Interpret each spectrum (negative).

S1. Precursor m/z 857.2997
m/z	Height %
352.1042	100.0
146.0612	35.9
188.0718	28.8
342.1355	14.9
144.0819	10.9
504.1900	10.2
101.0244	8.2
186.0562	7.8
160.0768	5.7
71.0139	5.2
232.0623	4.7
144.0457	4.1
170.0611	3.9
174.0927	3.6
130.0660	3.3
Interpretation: By mass alone: 144.0819 C10H10N-, 101.0244 C4H5O3-, 71.0139 C3H3O2-. CE 27.5.

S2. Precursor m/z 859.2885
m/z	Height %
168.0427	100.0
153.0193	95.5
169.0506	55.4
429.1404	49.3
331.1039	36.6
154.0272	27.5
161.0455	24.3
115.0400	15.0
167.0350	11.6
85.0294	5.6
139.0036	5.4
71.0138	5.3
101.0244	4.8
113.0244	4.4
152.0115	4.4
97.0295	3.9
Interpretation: Fragments: 169.0506 C8H9O4-, 153.0193 C7H5O4-. Best ion formula, uncertain: C38H51O22-. CE 27.5.

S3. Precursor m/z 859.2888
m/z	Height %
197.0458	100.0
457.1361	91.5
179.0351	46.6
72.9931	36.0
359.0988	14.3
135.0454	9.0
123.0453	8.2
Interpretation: Assigned ions: 457.1361 C20H25O12-, 359.0988 C15H19O10-, 197.0458 C9H9O5-, 179.0351 C9H7O4-, 135.0454 C8H7O2-, 72.9931 C2HO3-. Best ion formula, uncertain: C38H51O22-. CE 27.5.

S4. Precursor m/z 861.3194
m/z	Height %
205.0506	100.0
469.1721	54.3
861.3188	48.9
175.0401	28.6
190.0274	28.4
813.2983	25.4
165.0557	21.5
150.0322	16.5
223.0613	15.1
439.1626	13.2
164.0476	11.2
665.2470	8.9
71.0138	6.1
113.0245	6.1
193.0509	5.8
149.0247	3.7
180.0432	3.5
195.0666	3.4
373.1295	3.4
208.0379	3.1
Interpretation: Peaks explained: 469.1721 C22H29O11-, 205.0506 C11H9O4-. Best ion formula, uncertain: C42H53O19-. CE 27.5.

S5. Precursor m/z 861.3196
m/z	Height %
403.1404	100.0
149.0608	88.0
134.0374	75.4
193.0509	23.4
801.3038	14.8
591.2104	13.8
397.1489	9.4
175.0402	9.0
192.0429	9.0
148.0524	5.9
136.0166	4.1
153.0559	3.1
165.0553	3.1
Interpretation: Peaks explained: 591.2104 C29H35O13-, 403.1404 C21H23O8-, 193.0509 C10H9O4-, 149.0608 C9H9O2-. Best ion formula, uncertain: C42H53O19-. CE 27.5.

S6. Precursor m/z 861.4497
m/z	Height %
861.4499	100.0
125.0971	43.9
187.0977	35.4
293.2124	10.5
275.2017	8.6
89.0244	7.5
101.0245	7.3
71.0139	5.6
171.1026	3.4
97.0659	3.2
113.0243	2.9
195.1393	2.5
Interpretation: Peaks explained: 293.2124 C18H29O3-, 275.2017 C18H27O2-, 187.0977 C9H15O4-, 125.0971 C8H13O-. Best ion formula, uncertain: C42H69O18-. CE 27.5.

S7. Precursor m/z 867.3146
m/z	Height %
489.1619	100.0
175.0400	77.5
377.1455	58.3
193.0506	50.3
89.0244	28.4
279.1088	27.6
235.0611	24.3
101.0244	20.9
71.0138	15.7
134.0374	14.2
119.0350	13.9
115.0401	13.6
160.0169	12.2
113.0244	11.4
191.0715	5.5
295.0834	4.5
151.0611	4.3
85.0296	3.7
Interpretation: By mass alone: 115.0401 C5H7O3-, 113.0244 C5H5O3-, 101.0244 C4H5O3-, 89.0244 C3H5O3-, 71.0138 C3H3O2-. Possible markers: 89.0244 (lactate). CE 27.5.

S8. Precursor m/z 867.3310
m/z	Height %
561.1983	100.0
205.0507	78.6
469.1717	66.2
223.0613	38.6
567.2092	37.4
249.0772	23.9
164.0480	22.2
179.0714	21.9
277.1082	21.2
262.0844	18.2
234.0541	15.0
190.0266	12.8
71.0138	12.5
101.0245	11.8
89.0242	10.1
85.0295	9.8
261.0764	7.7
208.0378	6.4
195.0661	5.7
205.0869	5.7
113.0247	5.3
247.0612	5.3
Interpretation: By mass alone: 113.0247 C5H5O3-, 101.0245 C4H5O3-, 89.0242 C3H5O3-, 85.0295 C4H5O2-, 71.0138 C3H3O2-. CE 27.5.

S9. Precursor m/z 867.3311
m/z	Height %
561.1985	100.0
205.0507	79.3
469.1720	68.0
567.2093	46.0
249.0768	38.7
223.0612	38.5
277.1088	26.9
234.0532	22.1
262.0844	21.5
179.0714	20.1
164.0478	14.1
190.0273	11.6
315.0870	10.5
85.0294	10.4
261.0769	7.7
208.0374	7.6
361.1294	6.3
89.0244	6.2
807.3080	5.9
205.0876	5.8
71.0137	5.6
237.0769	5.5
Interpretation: By mass alone: 89.0244 C3H5O3-, 85.0294 C4H5O2-, 71.0137 C3H3O2-. CE 27.5.

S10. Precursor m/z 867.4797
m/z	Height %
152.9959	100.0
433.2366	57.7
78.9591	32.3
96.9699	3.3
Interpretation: Fragment formulas: 433.2366 C21H38O7P-, 152.9959 C3H6O5P-, 78.9591 O3P-. Best ion formula, uncertain: C42H77O14P2-. CE 27.5.

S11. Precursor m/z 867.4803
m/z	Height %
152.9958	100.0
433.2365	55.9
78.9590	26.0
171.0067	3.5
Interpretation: Assigned ions: 433.2365 C21H38O7P-, 152.9958 C3H6O5P-. Best ion formula, uncertain: C42H77O14P2-. CE 27.5.

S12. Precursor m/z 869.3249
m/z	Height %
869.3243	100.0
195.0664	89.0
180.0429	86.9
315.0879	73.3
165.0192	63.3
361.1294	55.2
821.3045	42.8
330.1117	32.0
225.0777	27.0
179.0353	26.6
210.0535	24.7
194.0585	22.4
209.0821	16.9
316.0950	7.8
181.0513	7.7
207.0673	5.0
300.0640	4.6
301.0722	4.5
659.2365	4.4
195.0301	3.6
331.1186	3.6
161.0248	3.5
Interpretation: Assigned ions: 821.3045 C43H49O16-, 361.1294 C19H21O7-, 315.0879 C17H15O6-, 225.0777 C11H13O5-, 195.0664 C10H11O4-, 165.0192 C8H5O4-. Best ion formula, uncertain: C44H53O18-. Class: Furanoid lignans. CE 27.5.

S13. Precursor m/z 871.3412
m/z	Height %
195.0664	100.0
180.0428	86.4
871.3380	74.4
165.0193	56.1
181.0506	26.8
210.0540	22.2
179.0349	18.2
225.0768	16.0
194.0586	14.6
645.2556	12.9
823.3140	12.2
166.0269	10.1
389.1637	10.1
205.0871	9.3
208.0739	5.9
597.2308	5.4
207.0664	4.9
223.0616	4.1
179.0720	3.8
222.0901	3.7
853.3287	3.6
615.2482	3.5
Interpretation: Fragment formulas: 195.0664 C10H11O4-, 181.0506 C9H9O4-, 165.0193 C8H5O4-. C44H55O18-; most likely C44H56O18 as [M-H]-. No structure assigned. CE 27.5.

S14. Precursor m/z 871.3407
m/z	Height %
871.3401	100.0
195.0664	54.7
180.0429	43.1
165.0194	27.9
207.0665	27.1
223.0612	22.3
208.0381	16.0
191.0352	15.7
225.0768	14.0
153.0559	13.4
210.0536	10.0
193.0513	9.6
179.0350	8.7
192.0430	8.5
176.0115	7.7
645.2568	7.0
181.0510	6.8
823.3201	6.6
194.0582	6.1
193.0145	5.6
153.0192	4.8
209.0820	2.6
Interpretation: Main product ions: 195.0664 C10H11O4-, 165.0194 C8H5O4-. C44H55O18-; most likely C44H56O18 as [M-H]-. No structure assigned. CE 27.5.

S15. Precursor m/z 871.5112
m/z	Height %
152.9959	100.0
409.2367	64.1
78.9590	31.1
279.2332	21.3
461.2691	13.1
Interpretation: Fragment formulas: 409.2367 C19H38O7P-, 279.2332 C18H31O2-, 152.9959 C3H6O5P-, 78.9590 O3P-. Best ion formula, uncertain: C42H81O14P2-. CE 27.5.

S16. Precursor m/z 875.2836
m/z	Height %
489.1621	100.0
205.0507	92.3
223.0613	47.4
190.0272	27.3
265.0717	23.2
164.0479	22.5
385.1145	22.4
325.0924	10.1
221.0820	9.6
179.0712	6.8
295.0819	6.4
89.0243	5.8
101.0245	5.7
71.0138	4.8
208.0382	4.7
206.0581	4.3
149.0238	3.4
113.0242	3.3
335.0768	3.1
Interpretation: Assigned ions: 489.1621 C21H29O13-, 385.1145 C17H21O10-, 325.0924 C15H17O8-, 265.0717 C13H13O6-, 223.0613 C11H11O5-, 205.0507 C11H9O4-. Best ion formula, uncertain: C38H51O23-. CE 27.5.

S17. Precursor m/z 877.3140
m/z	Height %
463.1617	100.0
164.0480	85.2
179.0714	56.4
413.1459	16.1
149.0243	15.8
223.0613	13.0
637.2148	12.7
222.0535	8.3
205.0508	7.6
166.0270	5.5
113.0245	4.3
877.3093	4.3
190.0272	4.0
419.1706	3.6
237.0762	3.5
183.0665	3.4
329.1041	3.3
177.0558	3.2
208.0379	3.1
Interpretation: Fragments: 463.1617 C23H27O10-, 413.1459 C19H25O10-, 179.0714 C10H11O3-, 149.0243 C8H5O3-. Best ion formula, uncertain: C42H53O20-. CE 27.5.

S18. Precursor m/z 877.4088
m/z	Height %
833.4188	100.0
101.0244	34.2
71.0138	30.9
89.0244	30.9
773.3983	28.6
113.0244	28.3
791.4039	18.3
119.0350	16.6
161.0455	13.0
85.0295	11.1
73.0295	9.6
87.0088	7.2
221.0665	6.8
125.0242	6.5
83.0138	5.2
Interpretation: Losses from the precursor: CO2 to 833.4188. [M-H]- of C41H66O20; probably Nicotianoside XI, C=CC(C)(CCC=C(C)CCC=C(C)CCC=C(C)COC1OC(COC(=O)CC(=O)O)C(O)C(O)C1OC1OC(CO)C(O)C(O)C1O)OC1OC(CO)C(O)C(O)C1O or a near isomer. CE 27.5.

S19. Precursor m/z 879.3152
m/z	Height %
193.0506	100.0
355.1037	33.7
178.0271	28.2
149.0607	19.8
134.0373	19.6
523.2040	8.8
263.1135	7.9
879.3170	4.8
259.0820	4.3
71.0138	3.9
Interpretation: Fragment formulas: 523.2040 C22H35O14-, 355.1037 C16H19O9-, 193.0506 C10H9O4-, 149.0607 C9H9O2-. Best ion formula, uncertain: C38H55O23-. CE 27.5.

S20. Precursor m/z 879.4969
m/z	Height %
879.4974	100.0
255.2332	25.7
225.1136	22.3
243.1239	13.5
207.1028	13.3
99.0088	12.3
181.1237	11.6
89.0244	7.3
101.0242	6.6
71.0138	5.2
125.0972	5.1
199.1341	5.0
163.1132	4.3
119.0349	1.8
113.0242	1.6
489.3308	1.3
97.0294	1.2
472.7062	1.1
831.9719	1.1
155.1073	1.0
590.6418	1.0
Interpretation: Fragment formulas: 255.2332 C16H31O2-, 243.1239 C12H19O5-, 225.1136 C12H17O4-, 207.1028 C12H15O3-. C43H75O18-; most likely C43H76O18 as [M-H]-. No structure assigned. CE 27.5.

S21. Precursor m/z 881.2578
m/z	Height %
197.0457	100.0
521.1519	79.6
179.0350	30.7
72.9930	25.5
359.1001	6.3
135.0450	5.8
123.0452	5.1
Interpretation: By mass alone: 123.0452 C7H7O2-, 72.9930 C2HO3-. CE 27.5.

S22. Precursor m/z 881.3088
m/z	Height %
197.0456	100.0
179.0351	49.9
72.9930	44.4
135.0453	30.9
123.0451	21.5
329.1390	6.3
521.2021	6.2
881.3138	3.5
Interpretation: By mass alone: 123.0451 C7H7O2-, 72.9930 C2HO3-. CE 27.5.

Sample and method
Study organism: Coptis chinensis
Mass spectrometer: Q Exactive
Project: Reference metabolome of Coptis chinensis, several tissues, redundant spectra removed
